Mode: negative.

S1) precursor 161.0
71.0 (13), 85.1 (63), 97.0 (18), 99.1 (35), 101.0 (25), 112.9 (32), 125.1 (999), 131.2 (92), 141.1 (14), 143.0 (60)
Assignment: Best ion formula, uncertain: C6H3Cl2O-. A better scan would help confirm this. Elutes at 36.0 min. Energy setting: 35.

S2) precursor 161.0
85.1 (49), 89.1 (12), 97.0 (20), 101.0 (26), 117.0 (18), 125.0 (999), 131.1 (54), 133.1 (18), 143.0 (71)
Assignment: Best ion formula, uncertain: C6H3Cl2O-. A better scan would help confirm this. Elutes at 36.0 min. Energy setting: 35.

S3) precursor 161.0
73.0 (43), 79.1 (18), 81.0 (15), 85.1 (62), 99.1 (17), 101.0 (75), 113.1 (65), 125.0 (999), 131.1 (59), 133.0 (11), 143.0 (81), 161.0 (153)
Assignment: Best ion formula, uncertain: C6H3Cl2O-. A better scan would help confirm this. Elutes at 36.0 min. Energy setting: 35.

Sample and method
Listed for the study as a whole: Jatropha curcas, blank sample
Instrument: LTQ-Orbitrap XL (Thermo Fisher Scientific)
Sample metadata: dev stage: stage 1 (female flower-buds); tissue: fruit; isolate: KDRI2022_SE15_JC0001; organism: Jatropha curcas
Dataset: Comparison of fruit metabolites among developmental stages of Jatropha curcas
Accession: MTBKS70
